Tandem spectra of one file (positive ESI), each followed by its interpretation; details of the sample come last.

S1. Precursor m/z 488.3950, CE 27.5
57.0344:7[C3H5O+] 57.0708:17[C4H9+] 67.0552:18[C5H7+] 69.0707:8[C5H9+] 71.0864:17[C5H11+] 81.0705:10[C6H9+] 83.0861:6[C6H11+] 85.1018:8[C6H13+] 93.0705:4[C7H9+] 95.0861:100[C7H11+] 96.0896:4 109.1020:5[C8H13+] 123.0803:5[C8H11O+] 141.0911:5[C8H13O2+] 159.1020:12[C8H15O3+] 215.1282:57[C11H19O4+] 313.2736:53[C19H37O3+] 453.3576:29[C27H49O5+ (loss of H2O + NH3)]
What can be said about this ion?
Best ion formula, uncertain: C27H54NO6+.

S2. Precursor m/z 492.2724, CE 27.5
55.0552:14[C4H7+] 67.0551:34[C5H7+] 71.0864:24[C5H11+] 79.0550:24[C6H7+] 81.0707:36[C6H9+] 91.0549:20[C7H7+] 93.0705:38[C7H9+] 95.0861:31[C7H11+] 99.0811:20[C6H11O+] 105.0705:13[C8H9+] 107.0862:19[C8H11+] 119.0859:16[C9H11+] 121.1016:19[C9H13+] 135.1168:15[C10H15+] 179.1433:50[C12H19O+] 277.2164:50[C18H29O2+] 351.2533:100[C21H35O4+] 431.2190:37[C21H36O7P+ (loss of C2H7NO)]
Which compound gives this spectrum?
Best ion formula, uncertain: C23H43NO8P+. Class: Glycerophospholipids.

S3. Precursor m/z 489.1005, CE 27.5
81.0341:1[C5H5O+] 121.0652:3[C8H9O+] 137.0602:1[C8H9O2+] 143.0336:1[C6H7O4+] 153.0185:4[C7H5O4+] 175.0366:2[C8H8NaO3+] 337.0541:10[C13H14NaO9+] 489.1004:100[C21H22NaO12+ precursor]
What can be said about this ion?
Ion C21H22NaO12+, likely [M+Na]+ of C21H22O12; structure open.
Possible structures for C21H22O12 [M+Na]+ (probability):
- 0.07 O=C(O)Cc1ccc(OC2OC(COC(=O)c3cc(O)c(O)c(O)c3)C(O)C(O)C2O)cc1 (in silico)
- 0.05 COc1cc(C=O)ccc1OC1OC(COC(=O)c2cc(O)c(O)c(O)c2)C(O)C(O)C1O
- 0.03 O=C(CO)c1ccc(OC2OC(COC(=O)c3cc(O)c(O)c(O)c3)C(O)C(O)C2O)cc1 (in silico)
- 0.03 CC(=O)c1ccc(OC2OC(COC(=O)c3cc(O)c(O)c(O)c3)C(O)C(O)C2O)c(O)c1 (in silico)
- 0.82 other

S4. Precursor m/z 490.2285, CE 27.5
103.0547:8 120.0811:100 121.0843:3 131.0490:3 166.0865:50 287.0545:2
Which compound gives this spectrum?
Fragments with one fitting formula: 166.0865 C9H12NO2+, 120.0811 C8H10N+, 103.0547 C8H7+. Commonly read as 120.0811 (phenylalanine immonium), though other structures fit. No formula scored well. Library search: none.

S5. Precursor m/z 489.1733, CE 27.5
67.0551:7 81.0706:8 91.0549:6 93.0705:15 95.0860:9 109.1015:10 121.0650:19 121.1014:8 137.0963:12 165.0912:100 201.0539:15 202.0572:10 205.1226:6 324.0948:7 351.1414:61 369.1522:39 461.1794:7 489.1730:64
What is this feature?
Fragments with one fitting formula: 165.0912 C10H13O2+, 137.0963 C9H13O+, 121.1014 C9H13+, 121.0650 C8H9O+, 109.1015 C8H13+, 95.0860 C7H11+, 93.0705 C7H9+, 91.0549 C7H7+. No formula scored well. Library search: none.

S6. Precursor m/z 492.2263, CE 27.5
69.0343:45[C4H5O+] 85.0291:10[C4H5O2+] 95.0860:8[C7H11+] 107.0859:12[C8H11+] 121.1016:14[C9H13+] 122.0273:27[C3H8NO2S+] 123.1171:7[C9H15+] 125.0963:18[C8H13O+] 135.0805:11[C9H11O+] 149.0963:9[C10H13O+] 153.0913:8[C9H13O2+] 173.1327:20[C13H17+] 191.1432:79[C13H19O+] 209.1538:100[C13H21O2+] 287.0552:11 288.0587:21 330.1737:9[C16H28NO4S+] 331.0820:8
What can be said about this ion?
Ion C22H38NO9S+, likely [M+H]+ of C22H37NO9S; structure open.

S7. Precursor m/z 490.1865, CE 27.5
69.0956:20 91.0547:30[C7H7+] 93.0704:25[C7H9+] 103.0546:25[C8H7+] 120.0574:20[C8H8O+•] 121.0651:98[C8H9O+] 133.0284:34[C8H5O2+] 149.0599:20[C9H9O2+] 177.0553:19[C10H9O3+] 275.0705:30[C18H11O3+] 303.0652:63[C19H11O4+] 305.0811:18[C19H13O4+] 310.0839:39[C18H14O5+•] 323.0915:21[C19H15O5+] 325.1073:52[C19H17O5+] 327.1233:19[C19H19O5+] 335.0913:100[C20H15O5+] 490.1851:37[C28H28NO7+ precursor]
What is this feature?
Best ion formula, uncertain: C28H28NO7+.

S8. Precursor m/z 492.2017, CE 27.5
91.0548:22[C7H7+] 93.0705:22[C7H9+] 103.0548:19[C8H7+] 121.0652:81[C8H9O+] 137.0599:71[C8H9O2+] 201.0547:50[C12H9O3+] 234.0677:21[C16H10O2+•] 262.0626:15[C17H10O3+•] 265.0855:17[C17H13O3+] 277.0860:22[C18H13O3+] 290.0573:21[C18H10O4+•] 293.0806:19[C18H13O4+] 305.0811:39[C19H13O4+] 307.0962:29[C19H15O4+] 325.1071:100[C19H17O5+] 337.1075:61[C20H17O5+] 462.1913:43[C27H28NO6+ (loss of CH2O)] 492.2016:16[C28H30NO7+ precursor]
Best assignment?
[M+H]+ of C28H29NO7; best candidate, uncertain: COc1cc(C2Oc3c(OC)cc(C=CC(=O)NCCc4ccc(O)cc4)cc3C2CO)ccc1O. Class: 2-arylbenzofuran flavonoids.
Possible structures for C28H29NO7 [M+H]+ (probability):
- 0.52 COc1cc(C2Oc3c(OC)cc(C=CC(=O)NCCc4ccc(O)cc4)cc3C2CO)ccc1O
- 0.48 other

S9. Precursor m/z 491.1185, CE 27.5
137.0235:2 213.0548:2 287.0549:100[C15H11O6+] 288.0581:4
Identity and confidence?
Tentatively Cyanidin 3-(6''-acetyl-galactoside), CC(=O)OCC1OC(Oc2cc3c(O)cc(O)cc3[o+]c2-c2ccc(O)c(O)c2)C(O)C(O)C1O or a related isomer (C23H23O12, [M]+). Class: Flavonoids.
Possible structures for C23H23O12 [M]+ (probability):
- 0.35 Cyanidin 3-(6''-acetyl-galactoside), CC(=O)OCC1OC(Oc2cc3c(O)cc(O)cc3[o+]c2-c2ccc(O)c(O)c2)C(O)C(O)C1O
- 0.07 CC(=O)OC1C(O)C(CO)OC(Oc2cc3c(O)cc(O)cc3[o+]c2-c2ccc(O)c(O)c2)C1O
- 0.58 other

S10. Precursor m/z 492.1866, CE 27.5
69.0344:3 85.0291:5[C4H5O2+] 89.0392:7[C7H5+] 91.0549:5[C7H7+] 117.0338:19[C8H5O+] 119.0493:3 135.0443:5[C8H7O2+] 137.0598:5[C8H9O2+] 145.0285:54[C9H5O2+] 147.0445:2 149.0598:6[C9H9O2+] 151.0753:3 163.0391:27[C9H7O3+] 177.0547:100[C10H9O3+] 178.0585:3 330.1335:26[C18H20NO5+]
What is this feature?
Ion C24H30NO10+, likely [M+H]+ of C24H29NO10; structure open.

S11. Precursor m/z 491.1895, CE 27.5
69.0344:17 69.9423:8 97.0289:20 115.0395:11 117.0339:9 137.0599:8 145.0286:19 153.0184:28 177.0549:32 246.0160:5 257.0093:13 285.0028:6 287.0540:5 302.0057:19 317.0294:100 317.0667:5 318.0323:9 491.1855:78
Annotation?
Fragments with one fitting formula: 137.0599 C8H9O2+, 115.0395 C5H7O3+, 97.0289 C5H5O2+. No formula scored well. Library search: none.

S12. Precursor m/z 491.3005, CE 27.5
55.0551:30[C4H7+] 67.0551:44[C5H7+] 79.0549:51[C6H7+] 81.0707:47[C6H9+] 91.0548:36[C7H7+] 93.0705:45[C7H9+] 95.0497:27[C6H7O+] 105.0703:25[C8H9+] 107.0496:40[C7H7O+] 107.0859:22[C8H11+] 109.0651:26[C7H9O+] 121.0651:38[C8H9O+] 121.1014:20[C9H13+] 165.0912:25[C10H13O2+] 367.2266:34 385.2376:32[C24H33O4+] 459.2742:54[C27H39O6+ (loss of CH4O)] 491.3012:100[C28H43O7+ precursor]
What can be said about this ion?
Best ion formula, uncertain: C28H43O7+.

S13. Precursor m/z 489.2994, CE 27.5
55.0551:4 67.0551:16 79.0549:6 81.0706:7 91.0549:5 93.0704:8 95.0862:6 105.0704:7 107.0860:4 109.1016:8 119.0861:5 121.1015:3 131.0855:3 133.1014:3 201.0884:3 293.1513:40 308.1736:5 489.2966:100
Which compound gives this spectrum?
Fragments with one fitting formula: 133.1014 C10H13+, 131.0855 C10H11+, 121.1015 C9H13+, 119.0861 C9H11+, 109.1016 C8H13+, 107.0860 C8H11+, 105.0704 C8H9+, 93.0704 C7H9+. No formula scored well. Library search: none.

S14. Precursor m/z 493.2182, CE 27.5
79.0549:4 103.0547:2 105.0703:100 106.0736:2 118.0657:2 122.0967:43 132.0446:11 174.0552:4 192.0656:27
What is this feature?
Ranked ion formulas (unconfirmed): C24H33N2O9+ (score 0.69, explains 92%). Assuming C24H33N2O9+: fragments: 192.0656 C10H10NO3+, 132.0446 C8H6NO+, 122.0967 C8H12N+, 105.0703 C8H9+. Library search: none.

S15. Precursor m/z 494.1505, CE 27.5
65.0394:3 85.0291:5[C4H5O2+] 142.0261:2 171.0652:2 181.0496:100[C9H9O4+] 182.0532:3
Which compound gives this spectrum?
Ion C19H28NO14+, likely [M+NH4]+ of C19H24O14; structure open. Class: Tannins.

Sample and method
Source given for the study: Persicaria chinensis
MS platform: Q Exactive
Project: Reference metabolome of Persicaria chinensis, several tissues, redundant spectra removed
